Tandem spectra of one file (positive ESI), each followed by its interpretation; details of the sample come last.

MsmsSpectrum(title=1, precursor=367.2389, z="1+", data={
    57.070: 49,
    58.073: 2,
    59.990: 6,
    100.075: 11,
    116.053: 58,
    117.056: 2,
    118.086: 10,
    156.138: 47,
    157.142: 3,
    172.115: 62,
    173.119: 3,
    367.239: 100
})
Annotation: Low-mass fragments fit 156.138 C9H18NO+, 118.086 C5H12NO2+, 100.075 C5H10NO+, 57.070 C4H9+. RT = 20.5 min

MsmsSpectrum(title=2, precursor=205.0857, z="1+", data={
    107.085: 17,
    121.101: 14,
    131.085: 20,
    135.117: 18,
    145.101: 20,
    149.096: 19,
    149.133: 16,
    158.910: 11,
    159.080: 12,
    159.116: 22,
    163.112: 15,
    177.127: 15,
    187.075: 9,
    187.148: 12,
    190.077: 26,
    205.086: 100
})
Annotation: Ion formula C12H13O3+; adduct and structure open. RT = 20.6 min

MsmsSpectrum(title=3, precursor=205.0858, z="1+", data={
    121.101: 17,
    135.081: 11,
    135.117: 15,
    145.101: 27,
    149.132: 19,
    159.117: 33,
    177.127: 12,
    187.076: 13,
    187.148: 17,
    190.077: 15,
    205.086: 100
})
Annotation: Best ion formula, uncertain: C12H13O3+. RT = 20.6 min

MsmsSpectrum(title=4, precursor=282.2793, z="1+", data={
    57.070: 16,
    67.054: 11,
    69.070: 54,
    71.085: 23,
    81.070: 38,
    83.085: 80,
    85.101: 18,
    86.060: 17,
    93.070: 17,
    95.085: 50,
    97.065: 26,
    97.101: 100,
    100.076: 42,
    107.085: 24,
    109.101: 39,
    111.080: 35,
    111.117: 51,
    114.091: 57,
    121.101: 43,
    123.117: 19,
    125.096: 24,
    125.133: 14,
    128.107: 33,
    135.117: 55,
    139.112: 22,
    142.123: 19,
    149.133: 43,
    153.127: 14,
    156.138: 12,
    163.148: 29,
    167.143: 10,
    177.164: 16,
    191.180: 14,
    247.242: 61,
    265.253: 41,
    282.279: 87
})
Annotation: Tentatively the lipid FA 18:1 amide (C18H35NO, [M+H]+). Confidence 0.52. RT = 20.6 min.
Fragment ions: 282.279 = C18H36NO+ (precursor); 265.253 = C18H33O+; 247.242 = C18H31+; 167.143 = C11H19O+; 156.138 = C9H18NO+; 153.127 = C10H17O+; 149.133 = C11H17+; 142.123 = C8H16NO+; 139.112 = C9H15O+; 135.117 = C10H15+; 128.107 = C7H14NO+; 125.133 = C9H17+; 125.096 = C8H13O+; 123.117 = C9H15+; 121.101 = C9H13+; 114.091 = C6H12NO+; 111.117 = C8H15+; 111.080 = C7H11O+; 109.101 = C8H13+; 107.085 = C8H11+; 100.076 = C5H10NO+; 97.101 = C7H13+; 97.065 = C6H9O+; 95.085 = C7H11+; 93.070 = C7H9+; 86.060 = C4H8NO+; 85.101 = C6H13+; 83.085 = C6H11+; 81.070 = C6H9+; 71.085 = C5H11+; 69.070 = C5H9+; 67.054 = C5H7+; 57.070 = C4H9+

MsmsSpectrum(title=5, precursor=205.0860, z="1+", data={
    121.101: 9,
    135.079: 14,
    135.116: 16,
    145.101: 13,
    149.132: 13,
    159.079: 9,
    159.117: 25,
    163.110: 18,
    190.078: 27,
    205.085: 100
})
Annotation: Best ion formula, uncertain: C12H13O3+. RT = 20.7 min

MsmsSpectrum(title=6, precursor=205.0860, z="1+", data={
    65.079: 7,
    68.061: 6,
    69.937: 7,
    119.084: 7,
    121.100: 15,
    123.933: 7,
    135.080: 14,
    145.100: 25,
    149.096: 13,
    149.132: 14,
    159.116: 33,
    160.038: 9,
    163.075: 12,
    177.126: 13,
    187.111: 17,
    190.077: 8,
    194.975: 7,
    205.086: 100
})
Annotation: Ion formula C12H13O3+; adduct and structure open. This scan alone may not settle the call. RT = 20.8 min

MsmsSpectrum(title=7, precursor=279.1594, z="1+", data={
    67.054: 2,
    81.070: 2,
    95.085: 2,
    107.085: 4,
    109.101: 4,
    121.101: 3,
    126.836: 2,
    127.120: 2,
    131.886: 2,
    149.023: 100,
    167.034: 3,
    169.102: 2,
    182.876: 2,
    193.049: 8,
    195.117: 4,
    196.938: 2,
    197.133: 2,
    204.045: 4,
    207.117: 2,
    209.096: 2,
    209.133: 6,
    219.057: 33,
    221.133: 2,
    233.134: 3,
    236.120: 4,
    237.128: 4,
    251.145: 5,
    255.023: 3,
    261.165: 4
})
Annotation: Likely formula C16H22O4 ([M+H]+, ion C16H23O4+). Class: Benzene and substituted derivatives. Confidence 0.90. RT = 20.8 min.
Possible structures for C16H22O4 [M+H]+ (probability): Dibutyl phthalate, CCCCOC(=O)c1ccccc1C(=O)OCCCC: 7%; Diisobutyl phthalate, CC(C)COC(=O)c1ccccc1C(=O)OCC(C)C: 6%; Octyl hydrogen phthalate, CCCCCCCCOC(=O)c1ccccc1C(=O)O: 4%; something else: 83%
Fragment ions: 193.049 = C10H9O4+; 149.023 = C8H5O3+

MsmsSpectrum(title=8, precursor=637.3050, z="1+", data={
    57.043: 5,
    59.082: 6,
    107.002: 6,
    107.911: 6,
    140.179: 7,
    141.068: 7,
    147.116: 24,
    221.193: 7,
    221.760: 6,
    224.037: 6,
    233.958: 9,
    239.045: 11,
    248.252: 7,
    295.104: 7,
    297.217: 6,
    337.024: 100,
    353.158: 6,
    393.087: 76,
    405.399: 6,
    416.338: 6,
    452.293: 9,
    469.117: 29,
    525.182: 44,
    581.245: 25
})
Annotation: [M+H]+ of C33H50O8P2; best candidate, uncertain: CC(C)(C)c1ccc(OP2(=O)OCC3(CO2)COP(=O)(Oc2ccc(C(C)(C)C)cc2C(C)(C)C)OC3)c(C(C)(C)C)c1. Confidence 0.61. RT = 20.9 min.
Possible structures for C33H50O8P2 [M+H]+ (probability): CC(C)(C)c1ccc(OP2(=O)OCC3(CO2)COP(=O)(Oc2ccc(C(C)(C)C)cc2C(C)(C)C)OC3)c(C(C)(C)C)c1: 61%; something else: 39%
Fragment ions: 469.117 = C21H27O8P2+; 393.087 = C15H23O8P2+; 337.024 = C11H15O8P2+; 239.045 = C4H17O7P2+; 141.068 = C4H14O3P+

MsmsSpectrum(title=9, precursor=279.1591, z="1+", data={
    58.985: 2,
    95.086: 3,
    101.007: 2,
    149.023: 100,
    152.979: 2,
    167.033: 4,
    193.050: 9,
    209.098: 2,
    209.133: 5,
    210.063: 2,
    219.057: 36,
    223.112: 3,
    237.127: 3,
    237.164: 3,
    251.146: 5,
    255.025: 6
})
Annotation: Likely formula C16H22O4 ([M+H]+, ion C16H23O4+). Confidence 0.87. RT = 21.0 min.
Possible structures for C16H22O4 [M+H]+ (probability): Octyl hydrogen phthalate, CCCCCCCCOC(=O)c1ccccc1C(=O)O: 5%; Dibutyl phthalate, CCCCOC(=O)c1ccccc1C(=O)OCCCC: 5%; Diisobutyl phthalate, CC(C)COC(=O)c1ccccc1C(=O)OCC(C)C: 5%; something else: 85%
Fragment ions: 193.050 = C10H9O4+; 149.023 = C8H5O3+

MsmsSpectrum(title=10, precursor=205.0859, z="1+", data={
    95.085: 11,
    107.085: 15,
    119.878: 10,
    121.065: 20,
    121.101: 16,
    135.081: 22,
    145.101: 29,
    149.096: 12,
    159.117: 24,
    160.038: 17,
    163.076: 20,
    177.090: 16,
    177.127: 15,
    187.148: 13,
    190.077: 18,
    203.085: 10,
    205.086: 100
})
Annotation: Best ion formula, uncertain: C12H13O3+. Confidence 0.83. RT = 21.0 min.
Possible structures (probability): 1-(3,5-diacetylphenyl)ethanone, CC(=O)c1cc(C(C)=O)cc(C(C)=O)c1 as [M+H]+: 17%; 7,8-dihydroxy-3,5,7-trimethyl-8H-isochromen-6-one, CC1=CC2=C(C)C(=O)C(C)(O)C(O)C2=CO1 as [M+H-H2O]+: 5%; (4-methyl-2H-chromen-7-yl) acetate, CC(=O)Oc1ccc2c(c1)OCC=C2C as [M+H]+: 5%; something else: 73%
Fragment ions: 205.086 = C12H13O3+ (precursor); 177.090 = C11H13O2+; 163.076 = C10H11O2+; 149.096 = C10H13O+; 135.081 = C9H11O+; 121.101 = C9H13+; 121.065 = C8H9O+; 107.085 = C8H11+

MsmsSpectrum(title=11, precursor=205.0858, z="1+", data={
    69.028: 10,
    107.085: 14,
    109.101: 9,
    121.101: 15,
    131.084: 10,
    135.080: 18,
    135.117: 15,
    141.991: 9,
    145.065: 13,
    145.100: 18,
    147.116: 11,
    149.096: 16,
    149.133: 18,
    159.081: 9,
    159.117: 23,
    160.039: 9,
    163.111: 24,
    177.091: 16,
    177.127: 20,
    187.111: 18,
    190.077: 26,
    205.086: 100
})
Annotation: Best ion formula, uncertain: C12H13O3+. RT = 21.2 min

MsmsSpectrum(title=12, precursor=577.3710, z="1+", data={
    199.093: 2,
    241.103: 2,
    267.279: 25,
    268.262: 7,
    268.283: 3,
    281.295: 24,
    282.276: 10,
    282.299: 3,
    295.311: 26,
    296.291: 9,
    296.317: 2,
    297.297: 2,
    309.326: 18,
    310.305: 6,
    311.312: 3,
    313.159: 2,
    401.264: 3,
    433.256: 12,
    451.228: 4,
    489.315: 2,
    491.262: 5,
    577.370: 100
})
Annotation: Ion formula C31H54NaO8+; adduct and structure open. This ion alone may not settle the call. RT = 21.3 min

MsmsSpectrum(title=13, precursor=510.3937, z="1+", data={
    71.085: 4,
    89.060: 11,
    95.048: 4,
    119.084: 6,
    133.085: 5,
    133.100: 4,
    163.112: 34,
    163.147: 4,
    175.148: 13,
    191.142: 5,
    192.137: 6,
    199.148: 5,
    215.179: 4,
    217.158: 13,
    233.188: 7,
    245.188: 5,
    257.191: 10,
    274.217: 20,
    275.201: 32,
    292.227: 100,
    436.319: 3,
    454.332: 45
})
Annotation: Likely formula C33H51NO3 ([M+H]+, ion C33H52NO3+). Confidence 0.82. RT = 21.3 min.
Fragment ions: 454.332 = C29H44NO3+; 292.227 = C18H30NO2+; 275.201 = C18H27O2+; 274.217 = C18H28NO+; 257.191 = C18H25O+; 217.158 = C15H21O+; 215.179 = C16H23+; 199.148 = C15H19+; 192.137 = C12H18NO+; 175.148 = C13H19+; 163.112 = C11H15O+; 95.048 = C6H7O+; 71.085 = C5H11+

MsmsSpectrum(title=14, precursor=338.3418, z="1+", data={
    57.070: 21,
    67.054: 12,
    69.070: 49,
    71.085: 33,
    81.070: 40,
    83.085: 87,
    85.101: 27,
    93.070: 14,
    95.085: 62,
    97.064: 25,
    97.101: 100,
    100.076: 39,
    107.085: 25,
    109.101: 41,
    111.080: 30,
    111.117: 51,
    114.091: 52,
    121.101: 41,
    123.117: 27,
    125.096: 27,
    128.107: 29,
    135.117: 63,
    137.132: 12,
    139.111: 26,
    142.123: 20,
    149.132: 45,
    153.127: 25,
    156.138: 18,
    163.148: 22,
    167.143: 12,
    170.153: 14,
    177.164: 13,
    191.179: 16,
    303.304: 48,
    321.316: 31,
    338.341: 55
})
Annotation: Likely formula C22H43NO ([M+H]+, ion C22H44NO+). Confidence 0.96. RT = 21.3 min.
Fragment ions: 338.341 = C22H44NO+ (precursor); 321.316 = C22H41O+; 303.304 = C22H39+; 177.164 = C13H21+; 170.153 = C10H20NO+; 167.143 = C11H19O+; 163.148 = C12H19+; 156.138 = C9H18NO+; 153.127 = C10H17O+; 149.132 = C11H17+; 142.123 = C8H16NO+; 139.111 = C9H15O+; 137.132 = C10H17+; 135.117 = C10H15+; 128.107 = C7H14NO+; 125.096 = C8H13O+; 123.117 = C9H15+; 121.101 = C9H13+; 114.091 = C6H12NO+; 111.117 = C8H15+; 111.080 = C7H11O+; 109.101 = C8H13+; 107.085 = C8H11+; 100.076 = C5H10NO+; 97.101 = C7H13+; 97.064 = C6H9O+; 95.085 = C7H11+; 93.070 = C7H9+; 85.101 = C6H13+; 83.085 = C6H11+; 81.070 = C6H9+; 71.085 = C5H11+; 69.070 = C5H9+; 67.054 = C5H7+; 57.070 = C4H9+

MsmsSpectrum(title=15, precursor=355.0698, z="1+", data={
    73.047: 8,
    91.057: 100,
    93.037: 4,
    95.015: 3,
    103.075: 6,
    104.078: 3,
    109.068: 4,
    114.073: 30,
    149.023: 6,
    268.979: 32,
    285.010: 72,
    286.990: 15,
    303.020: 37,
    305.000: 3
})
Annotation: Low-mass fragments fit 149.023 C8H5O3+, 103.075 C5H11O2+. RT = 21.8 min

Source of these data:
Source given for the study: environmental samples
Mass spectrometer: Q Exactive
Preparation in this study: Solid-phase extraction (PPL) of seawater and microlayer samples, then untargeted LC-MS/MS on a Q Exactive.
This injection: setting: seaspray mesocosm; extract: solid-phase extraction (PPL); material: filter
Data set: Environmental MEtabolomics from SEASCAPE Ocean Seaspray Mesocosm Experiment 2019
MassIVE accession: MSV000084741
